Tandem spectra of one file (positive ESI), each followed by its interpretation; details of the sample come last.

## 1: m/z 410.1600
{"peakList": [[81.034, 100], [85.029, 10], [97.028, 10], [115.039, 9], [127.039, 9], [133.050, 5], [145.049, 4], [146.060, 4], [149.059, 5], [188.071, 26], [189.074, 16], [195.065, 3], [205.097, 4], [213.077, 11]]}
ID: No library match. No confident formula. By mass alone: 127.039 C6H7O3+, 115.039 C5H7O3+, 97.028 C5H5O2+, 85.029 C4H5O2+, 81.034 C5H5O+. Elutes at 1.0 min.

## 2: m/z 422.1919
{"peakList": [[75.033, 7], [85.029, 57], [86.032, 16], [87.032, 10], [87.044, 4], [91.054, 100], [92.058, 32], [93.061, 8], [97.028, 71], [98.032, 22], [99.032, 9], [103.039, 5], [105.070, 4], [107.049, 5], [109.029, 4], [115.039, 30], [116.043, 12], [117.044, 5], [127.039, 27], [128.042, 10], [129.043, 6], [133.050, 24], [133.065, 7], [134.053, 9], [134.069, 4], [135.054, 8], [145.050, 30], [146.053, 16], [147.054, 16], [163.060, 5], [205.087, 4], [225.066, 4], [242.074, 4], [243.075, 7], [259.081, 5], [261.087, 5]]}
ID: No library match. No confident formula. By mass alone: 127.039 C6H7O3+, 115.039 C5H7O3+, 107.049 C7H7O+, 97.028 C5H5O2+, 91.054 C7H7+, 85.029 C4H5O2+. Elutes at 1.9 min.

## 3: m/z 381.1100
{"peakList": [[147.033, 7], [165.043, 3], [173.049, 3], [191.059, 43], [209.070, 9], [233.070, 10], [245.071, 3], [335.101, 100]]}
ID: Reads as metal adduct ion. (p = 0.73). Elutes at 0.8 min.

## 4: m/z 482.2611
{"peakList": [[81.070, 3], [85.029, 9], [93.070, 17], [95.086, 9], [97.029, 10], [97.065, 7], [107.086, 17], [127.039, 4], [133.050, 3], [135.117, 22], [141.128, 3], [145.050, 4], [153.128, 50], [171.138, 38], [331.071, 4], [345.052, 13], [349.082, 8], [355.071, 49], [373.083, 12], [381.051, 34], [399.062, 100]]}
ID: Best ion formula, uncertain: C21H40NO11+. This scan alone may not settle the call. Some main peaks are unassigned, so the spectrum may be mixed. Elutes at 2.5 min.

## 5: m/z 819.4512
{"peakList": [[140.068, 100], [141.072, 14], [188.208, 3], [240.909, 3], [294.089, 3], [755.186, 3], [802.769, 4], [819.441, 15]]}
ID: Composition C42H68NaO14+; not identified further. This scan alone may not settle the call. Some main peaks are unassigned, so the spectrum may be mixed. Elutes at 3.2 min.

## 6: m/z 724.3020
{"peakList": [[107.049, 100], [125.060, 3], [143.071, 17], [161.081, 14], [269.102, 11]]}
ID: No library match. Ranked ion formulas (unconfirmed): C31H50NO18+ (83% of fragment height). If right, neutral C31H46O18, [M+NH4]+. Assuming C31H50NO18+: main product ions: 269.102 C13H17O6+, 161.081 C7H13O4+, 143.071 C7H11O3+, 107.049 C7H7O+. Elutes at 2.5 min.

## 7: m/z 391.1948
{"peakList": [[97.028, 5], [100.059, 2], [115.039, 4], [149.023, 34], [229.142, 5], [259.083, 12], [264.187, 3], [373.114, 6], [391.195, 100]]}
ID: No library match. No confident formula. Mass differences fit C6H10O5 to 229.142. By mass alone: 115.039 C5H7O3+. Elutes at 2.4 min.

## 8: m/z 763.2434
{"peakList": [[91.909, 4], [107.049, 37, "C7H7O+"], [319.079, 4, "C14H16NaO7+"], [379.101, 100], [459.308, 4], [495.149, 90], [527.418, 4], [531.981, 4], [763.239, 41, "precursor"]]}
ID: Best ion formula, uncertain: C34H44NaO18+. (p = 0.82). Elutes at 2.7 min.

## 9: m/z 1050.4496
{"peakList": [[76.020, 3], [91.915, 6], [111.080, 3], [145.938, 3], [201.030, 17], [285.053, 5], [310.045, 14], [312.063, 17], [313.047, 6], [328.057, 6], [330.073, 100], [351.141, 29], [499.850, 4], [587.284, 8], [646.474, 4], [683.340, 61], [685.356, 17], [990.423, 18, "C46H69N3NaO17S+"], [1050.439, 7, "precursor"]]}
ID: Best ion formula, uncertain: C48H73N3NaO19S+. This ion alone may not settle the call. (p = 0.69). Elutes at 3.1 min.

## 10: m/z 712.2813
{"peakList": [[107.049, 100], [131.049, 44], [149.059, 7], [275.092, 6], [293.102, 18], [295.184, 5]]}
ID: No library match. Ranked ion formulas (unconfirmed): C33H46NO16+ (92% of fragment height). If right, neutral C33H42O16, [M+NH4]+. Assuming C33H46NO16+: assigned ions: 293.102 C15H17O6+, 275.092 C15H15O5+, 149.059 C9H9O2+, 131.049 C9H7O+, 107.049 C7H7O+. Elutes at 3.2 min.

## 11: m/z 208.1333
{"peakList": [[84.960, 12], [87.044, 36, "C4H7O2+"], [91.054, 11, "C7H7+"], [107.049, 3, "C7H7O+"], [122.096, 81, "C8H12N+"], [149.059, 5, "C9H9O2+"], [208.133, 100, "precursor"]]}
ID: C12H18NO2+; most likely C12H18NO2 as [M]+. No structure assigned. (p = 0.88). Elutes at 0.7 min.
Ranked candidates for C12H18NO2 [M]+: 4-(2,4,6-trimethylpyridin-1-ium-1-yl)butanoic acid, Cc1cc(C)[n+](CCCC(=O)O)c(C)c1, p=0.35; not listed, p=0.65

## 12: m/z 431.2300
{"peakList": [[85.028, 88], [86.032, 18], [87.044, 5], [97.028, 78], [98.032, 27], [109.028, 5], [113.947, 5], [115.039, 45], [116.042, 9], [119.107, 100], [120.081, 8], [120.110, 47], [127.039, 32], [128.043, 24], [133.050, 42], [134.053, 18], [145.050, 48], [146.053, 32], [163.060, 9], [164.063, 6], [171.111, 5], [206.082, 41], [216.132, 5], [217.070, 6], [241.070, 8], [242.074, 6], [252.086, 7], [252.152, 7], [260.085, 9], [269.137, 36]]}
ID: Best ion formula, uncertain: C17H36NO11+. The selected precursor is its M+1 isotope peak. (p = 0.89). Elutes at 2.0 min.

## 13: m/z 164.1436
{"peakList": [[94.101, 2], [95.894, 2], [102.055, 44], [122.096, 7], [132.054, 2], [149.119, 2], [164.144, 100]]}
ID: C11H18N+; most likely C11H17N as [M+H]+. No structure assigned. Elutes at 0.9 min.

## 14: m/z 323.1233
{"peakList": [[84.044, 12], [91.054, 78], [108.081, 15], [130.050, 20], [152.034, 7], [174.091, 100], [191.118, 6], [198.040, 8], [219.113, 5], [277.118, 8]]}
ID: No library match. Ranked ion formulas (unconfirmed): C15H19N2O6+ (98% of fragment height). If right, neutral C15H18N2O6, [M+H]+. Assuming C15H19N2O6+: fragments: 277.118 C14H17N2O4+, 219.113 C12H15N2O2+, 198.040 C8H8NO5+, 191.118 C11H15N2O+, 174.091 C11H12NO+, 152.034 C7H6NO3+, 130.050 C5H8NO3+, 108.081 C7H10N+, 91.054 C7H7+, 84.044 C4H6NO+. Elutes at 2.1 min.

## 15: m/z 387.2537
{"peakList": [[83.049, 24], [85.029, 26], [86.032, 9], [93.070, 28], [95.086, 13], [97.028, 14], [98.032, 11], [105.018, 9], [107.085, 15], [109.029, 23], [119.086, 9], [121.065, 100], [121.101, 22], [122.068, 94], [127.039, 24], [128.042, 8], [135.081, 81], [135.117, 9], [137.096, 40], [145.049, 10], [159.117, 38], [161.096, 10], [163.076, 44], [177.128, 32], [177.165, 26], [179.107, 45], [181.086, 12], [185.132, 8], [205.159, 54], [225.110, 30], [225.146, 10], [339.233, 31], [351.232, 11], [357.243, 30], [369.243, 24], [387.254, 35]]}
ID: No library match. No confident formula. Mass differences fit H2O to 369.243, CH2O to 357.243, 2 H2O to 351.232. By mass alone: 159.117 C12H15+, 137.096 C9H13O+, 135.117 C10H15+, 135.081 C9H11O+, 127.039 C6H7O3+, 121.101 C9H13+, 121.065 C8H9O+, 119.086 C9H11+, 109.029 C6H5O2+, 107.085 C8H11+, 105.018 C3H5O4+, 95.086 C7H11+, 93.070 C7H9+, 85.029 C4H5O2+, 83.049 C5H7O+. Elutes at 2.8 min.

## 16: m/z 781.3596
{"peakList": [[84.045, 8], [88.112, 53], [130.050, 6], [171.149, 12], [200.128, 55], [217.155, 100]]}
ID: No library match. No confident formula. By mass alone: 171.149 C9H19N2O+, 130.050 C5H8NO3+, 88.112 C5H14N+, 84.045 C4H6NO+. Elutes at 1.5 min.

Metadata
Source: Cucumis melo
Mass spectrometer: Q Exactive
Preparation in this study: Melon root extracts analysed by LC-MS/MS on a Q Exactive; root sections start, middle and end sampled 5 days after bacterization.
Material: root, start section
Time: 5 days
Study: bacterized roots
Repository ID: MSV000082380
